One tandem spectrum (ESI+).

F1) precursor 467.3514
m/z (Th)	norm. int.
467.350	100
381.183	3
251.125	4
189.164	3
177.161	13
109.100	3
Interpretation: Best ion formula, uncertain: C31H47O3+. tR 7.5 min.
Peaks:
- 109.100 = C8H13+
- 177.161 = C13H21+
- 467.350 = precursor
Chance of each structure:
- 0.36 CC(=O)C1(C)C=C2C3=CC(=O)C4C5(C)CCC(O)C(C)(C)C5CCC4(C)C3(C)CCC2(C)CC1 as [M+H]+
- 0.13 CC12CC(CC1=O)C1(C)CCC3(C)C(=CC(=O)C4C5(C)CCC(O)C(C)(C)C5CCC43C)C1C2 as [M+H]+
- 0.09 CC1=CCC2C(C)(C)CCCC2(C)C1CC(O)C(C)CCCC1(C)C=Cc2cc(O)ccc2O1 as [M+H]+
- 0.05 Methyl glycyrrhetinate, COC(=O)C1(C)CCC2(C)CCC3(C)C(=CC(=O)C4C5(C)CCC(O)C(C)(C)C5CCC43C)C2C1 as [M+H-H2O]+
- 0.37 not listed

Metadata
Source: Mus musculus
MS platform: maXis
Preparation in this study: Samples extracted in 1:1 methanol/water with sulfamethazine, homogenized, dried and resuspended with sulfadimethoxine; C18 reversed-phase UHPLC-MS/MS on a Q-Exactive.
Time: day 1 of C21
Genotype: TH-Cre
Treatment: activating DREADD virus with C21
Material: feces
